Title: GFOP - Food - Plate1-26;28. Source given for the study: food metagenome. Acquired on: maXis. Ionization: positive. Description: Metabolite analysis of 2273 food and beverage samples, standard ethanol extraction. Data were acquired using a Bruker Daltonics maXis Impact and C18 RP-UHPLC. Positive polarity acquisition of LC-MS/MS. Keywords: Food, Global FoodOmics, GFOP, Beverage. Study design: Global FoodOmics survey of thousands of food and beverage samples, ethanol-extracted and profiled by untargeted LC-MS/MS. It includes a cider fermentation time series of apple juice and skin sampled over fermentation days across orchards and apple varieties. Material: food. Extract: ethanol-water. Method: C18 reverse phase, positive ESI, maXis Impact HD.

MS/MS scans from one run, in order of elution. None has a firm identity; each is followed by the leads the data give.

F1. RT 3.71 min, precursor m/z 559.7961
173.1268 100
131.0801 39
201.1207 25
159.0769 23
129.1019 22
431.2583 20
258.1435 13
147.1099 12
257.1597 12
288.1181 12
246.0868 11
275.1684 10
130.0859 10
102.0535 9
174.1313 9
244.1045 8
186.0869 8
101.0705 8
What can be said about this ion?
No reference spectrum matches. Formula: undetermined. Fragments with one fitting formula: 131.0801 C5H11N2O2+, 130.0859 C6H12NO2+, 102.0535 C4H8NO2+, 101.0705 C4H9N2O+.

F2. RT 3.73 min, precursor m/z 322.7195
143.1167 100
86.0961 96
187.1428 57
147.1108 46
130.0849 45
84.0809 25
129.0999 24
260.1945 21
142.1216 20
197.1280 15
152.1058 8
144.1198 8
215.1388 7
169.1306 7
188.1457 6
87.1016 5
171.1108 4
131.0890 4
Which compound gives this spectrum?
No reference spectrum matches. Formula: undetermined. Fragments with one fitting formula: 86.0961 C5H12N+, 84.0809 C5H10N+. Commonly read as 86.0961 (leucine or isoleucine immonium), 84.0809 (lysine or pipecolate immonium), though other structures fit.

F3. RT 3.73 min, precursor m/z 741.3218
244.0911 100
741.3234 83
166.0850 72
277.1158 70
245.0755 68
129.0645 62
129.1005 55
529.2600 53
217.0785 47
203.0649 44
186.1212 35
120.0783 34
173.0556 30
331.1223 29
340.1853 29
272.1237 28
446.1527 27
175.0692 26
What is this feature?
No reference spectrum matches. Formula: undetermined. Fragments with one fitting formula: 129.0645 C5H9N2O2+.

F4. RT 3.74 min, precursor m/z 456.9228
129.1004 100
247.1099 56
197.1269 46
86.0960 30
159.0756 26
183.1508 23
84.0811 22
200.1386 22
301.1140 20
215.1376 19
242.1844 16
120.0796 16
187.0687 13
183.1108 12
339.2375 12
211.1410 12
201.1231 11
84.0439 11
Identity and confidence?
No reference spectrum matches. Formula: undetermined. Fragments with one fitting formula: 159.0756 C6H11N2O3+, 86.0960 C5H12N+, 84.0811 C5H10N+, 84.0439 C4H6NO+. Commonly read as 86.0960 (leucine or isoleucine immonium), 84.0811 (lysine or pipecolate immonium), though other structures fit.

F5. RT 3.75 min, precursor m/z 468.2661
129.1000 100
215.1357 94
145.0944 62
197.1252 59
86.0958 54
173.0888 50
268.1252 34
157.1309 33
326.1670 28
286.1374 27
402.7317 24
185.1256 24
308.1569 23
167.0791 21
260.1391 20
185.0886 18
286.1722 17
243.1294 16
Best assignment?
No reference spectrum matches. Formula: undetermined. Fragments with one fitting formula: 86.0958 C5H12N+. Commonly read as 86.0958 (leucine or isoleucine immonium), though other structures fit.

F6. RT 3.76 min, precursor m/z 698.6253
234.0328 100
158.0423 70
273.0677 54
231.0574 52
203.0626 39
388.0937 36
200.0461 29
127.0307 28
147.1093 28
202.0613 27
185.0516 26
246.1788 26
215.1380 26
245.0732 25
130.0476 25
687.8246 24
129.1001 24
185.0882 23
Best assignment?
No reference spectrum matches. Formula: undetermined.

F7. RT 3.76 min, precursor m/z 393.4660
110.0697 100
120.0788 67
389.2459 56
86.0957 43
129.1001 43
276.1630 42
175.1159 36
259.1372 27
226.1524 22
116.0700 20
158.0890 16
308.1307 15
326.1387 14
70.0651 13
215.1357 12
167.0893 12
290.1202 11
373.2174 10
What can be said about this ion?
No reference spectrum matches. Formula: undetermined. Fragments with one fitting formula: 116.0700 C5H10NO2+, 86.0957 C5H12N+, 70.0651 C4H8N+. Commonly read as 86.0957 (leucine or isoleucine immonium), though other structures fit.

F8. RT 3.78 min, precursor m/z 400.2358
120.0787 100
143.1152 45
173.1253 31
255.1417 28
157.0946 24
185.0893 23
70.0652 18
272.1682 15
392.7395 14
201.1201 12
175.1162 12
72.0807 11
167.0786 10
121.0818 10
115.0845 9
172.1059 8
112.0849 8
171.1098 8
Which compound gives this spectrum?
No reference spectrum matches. Formula: undetermined. Fragments with one fitting formula: 72.0807 C4H10N+, 70.0652 C4H8N+. Commonly read as 70.0652 (proline immonium), though other structures fit.

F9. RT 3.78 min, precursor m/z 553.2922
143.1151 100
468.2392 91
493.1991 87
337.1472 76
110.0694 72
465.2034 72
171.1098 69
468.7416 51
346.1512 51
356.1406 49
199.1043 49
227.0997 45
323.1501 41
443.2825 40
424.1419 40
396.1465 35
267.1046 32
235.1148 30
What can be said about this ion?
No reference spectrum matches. Formula: undetermined.

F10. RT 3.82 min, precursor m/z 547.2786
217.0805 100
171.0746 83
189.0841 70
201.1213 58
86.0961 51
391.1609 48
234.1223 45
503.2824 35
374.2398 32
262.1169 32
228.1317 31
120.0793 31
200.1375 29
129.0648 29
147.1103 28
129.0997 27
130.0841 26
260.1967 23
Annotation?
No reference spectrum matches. Formula: undetermined. Fragments with one fitting formula: 171.0746 C7H11N2O3+, 129.0648 C5H9N2O2+, 86.0961 C5H12N+. Commonly read as 86.0961 (leucine or isoleucine immonium), though other structures fit.

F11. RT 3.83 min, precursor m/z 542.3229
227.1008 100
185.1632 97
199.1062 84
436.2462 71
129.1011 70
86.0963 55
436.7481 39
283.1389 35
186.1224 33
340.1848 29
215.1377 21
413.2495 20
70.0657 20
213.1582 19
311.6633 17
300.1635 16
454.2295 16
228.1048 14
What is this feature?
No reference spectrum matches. Formula candidates: C30H44N3O6+ (78% of fragment height). Fragments with one fitting formula: 86.0963 C5H12N+. Commonly read as 86.0963 (leucine or isoleucine immonium), though other structures fit.

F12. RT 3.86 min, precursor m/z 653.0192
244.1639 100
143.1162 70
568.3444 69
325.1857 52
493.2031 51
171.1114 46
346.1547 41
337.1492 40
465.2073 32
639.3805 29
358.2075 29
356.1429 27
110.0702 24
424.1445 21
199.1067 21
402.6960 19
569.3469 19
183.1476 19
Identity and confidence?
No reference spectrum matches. Formula: undetermined. Fragments with one fitting formula: 110.0702 C5H8N3+. Commonly read as 110.0702 (histidine immonium), though other structures fit.

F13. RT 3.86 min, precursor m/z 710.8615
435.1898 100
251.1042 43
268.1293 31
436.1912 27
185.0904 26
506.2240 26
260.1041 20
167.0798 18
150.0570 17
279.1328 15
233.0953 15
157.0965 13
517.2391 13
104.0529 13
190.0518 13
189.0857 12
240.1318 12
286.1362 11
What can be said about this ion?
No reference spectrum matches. Formula: undetermined. Fragments with one fitting formula: 157.0965 C7H13N2O2+.

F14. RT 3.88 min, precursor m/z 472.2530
120.0796 100
267.1472 32 C17H19N2O+
121.0828 14
215.1198 14
268.1514 11
295.1436 8 C18H19N2O2+
219.1469 7
175.1070 7 C7H15N2O3+
86.0957 5 C5H12N+
136.0746 4 C8H10NO+
341.1451 4
129.1024 4
What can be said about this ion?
Ion formula probably C24H34N5O5+. A better scan would help confirm this. Estimated probability 0.64.

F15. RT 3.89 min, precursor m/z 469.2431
120.0794 100
267.1483 31 C17H19N2O+
295.1418 12 C18H19N2O2+
121.0823 10
215.1176 10 C13H15N2O+
136.0745 8 C8H10NO+
268.1490 7
219.1484 6 C13H19N2O+
129.1001 6
110.0701 6 C5H8N3+
175.1087 6
86.0954 5 C5H12N+
Annotation?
Ion formula probably C25H33N4O5+. Estimated probability 0.71.

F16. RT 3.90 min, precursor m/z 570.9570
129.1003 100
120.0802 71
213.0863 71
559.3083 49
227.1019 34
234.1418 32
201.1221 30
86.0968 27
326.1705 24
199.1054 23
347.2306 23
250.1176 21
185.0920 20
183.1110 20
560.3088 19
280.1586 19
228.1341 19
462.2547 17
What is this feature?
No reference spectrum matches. Formula: undetermined. Fragments with one fitting formula: 86.0968 C5H12N+. Commonly read as 86.0968 (leucine or isoleucine immonium), though other structures fit.

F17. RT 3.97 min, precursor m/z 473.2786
120.0796 100
143.1165 56 C7H15N2O+
185.0900 28 C8H13N2O3+
314.6927 25
175.1170 20 C6H15N4O2+
157.0959 19 C7H13N2O2+
171.1110 18 C8H15N2O2+
331.2084 17
215.1109 14
444.2917 14
298.1749 13 C14H24N3O4+
315.1907 12 C15H27N2O5+
173.1272 12 C8H17N2O2+
201.1226 11 C9H17N2O3+
280.1654 10
167.0791 10
121.0829 9
314.1811 9
Which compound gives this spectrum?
Ion formula probably C22H41N4O5S+. This spectrum alone may not be enough to confirm it. Estimated probability 0.69.

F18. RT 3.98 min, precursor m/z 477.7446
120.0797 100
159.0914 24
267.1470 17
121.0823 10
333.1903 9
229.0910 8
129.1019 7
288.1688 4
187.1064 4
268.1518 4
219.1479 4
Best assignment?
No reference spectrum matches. Formula: undetermined.

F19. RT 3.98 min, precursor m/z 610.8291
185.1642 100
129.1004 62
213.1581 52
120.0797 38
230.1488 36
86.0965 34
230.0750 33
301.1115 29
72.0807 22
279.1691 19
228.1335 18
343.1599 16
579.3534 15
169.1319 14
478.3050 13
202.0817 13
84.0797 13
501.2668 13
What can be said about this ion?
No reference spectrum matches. Formula: undetermined. Fragments with one fitting formula: 86.0965 C5H12N+, 84.0797 C5H10N+, 72.0807 C4H10N+.

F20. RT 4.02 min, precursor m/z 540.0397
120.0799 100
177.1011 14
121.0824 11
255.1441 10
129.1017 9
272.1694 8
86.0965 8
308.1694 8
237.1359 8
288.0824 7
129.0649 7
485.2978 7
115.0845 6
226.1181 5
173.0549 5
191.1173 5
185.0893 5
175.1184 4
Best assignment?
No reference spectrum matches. Formula: undetermined. Fragments with one fitting formula: 129.0649 C5H9N2O2+, 86.0965 C5H12N+.

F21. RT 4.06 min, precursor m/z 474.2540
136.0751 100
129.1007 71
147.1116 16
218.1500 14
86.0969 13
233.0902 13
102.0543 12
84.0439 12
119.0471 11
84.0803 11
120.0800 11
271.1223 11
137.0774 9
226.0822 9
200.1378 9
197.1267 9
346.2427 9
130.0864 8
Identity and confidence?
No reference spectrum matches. Formula: undetermined. Fragments with one fitting formula: 147.1116 C6H15N2O2+, 136.0751 C8H10NO+, 102.0543 C4H8NO2+, 84.0803 C5H10N+, 84.0439 C4H6NO+. Commonly read as 136.0751 (tyrosine immonium), though other structures fit.

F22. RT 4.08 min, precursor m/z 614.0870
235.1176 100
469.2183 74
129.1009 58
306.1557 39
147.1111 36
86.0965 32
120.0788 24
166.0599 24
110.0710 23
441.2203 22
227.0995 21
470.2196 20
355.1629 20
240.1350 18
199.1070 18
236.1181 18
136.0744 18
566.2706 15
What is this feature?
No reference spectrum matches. Formula: undetermined. Fragments with one fitting formula: 147.1111 C6H15N2O2+, 86.0965 C5H12N+. Commonly read as 86.0965 (leucine or isoleucine immonium), though other structures fit.

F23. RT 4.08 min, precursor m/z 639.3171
530.2794 100 C27H40N5O4S+
254.1477 82 C12H20N3O3+
227.1009 62 C10H15N2O4+
185.1632 55 C10H21N2O+
272.1588 53 C12H22N3O4+
530.7795 52
199.1063 44 C9H15N2O3+
327.2015 31 C15H27N4O4+
86.0963 28 C5H12N+
197.1273 26 C10H17N2O2+
215.1375 24 C10H19N2O3+
189.0665 23
237.1205 22
531.2775 22 C27H39N4O7+
129.1011 20
283.1378 19
166.0835 19
260.1035 19
Identity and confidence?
Ion C29H47N6O8S+, likely [M+H]+ of C29H46N6O8S; structure open. A better scan would help confirm this. Estimated probability 0.82.

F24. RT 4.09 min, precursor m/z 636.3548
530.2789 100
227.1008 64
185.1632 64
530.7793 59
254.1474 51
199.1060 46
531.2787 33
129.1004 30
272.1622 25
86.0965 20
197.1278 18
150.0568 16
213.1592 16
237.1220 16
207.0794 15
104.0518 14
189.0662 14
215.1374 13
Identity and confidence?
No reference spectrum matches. Formula: undetermined. Fragments with one fitting formula: 86.0965 C5H12N+. Commonly read as 86.0965 (leucine or isoleucine immonium), though other structures fit.

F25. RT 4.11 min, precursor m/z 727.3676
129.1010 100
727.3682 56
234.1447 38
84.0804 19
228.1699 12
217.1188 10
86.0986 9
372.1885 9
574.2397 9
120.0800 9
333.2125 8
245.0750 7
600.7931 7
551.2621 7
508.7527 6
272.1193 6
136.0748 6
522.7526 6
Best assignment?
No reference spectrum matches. Formula: undetermined. Fragments with one fitting formula: 84.0804 C5H10N+. Commonly read as 84.0804 (lysine or pipecolate immonium), though other structures fit.
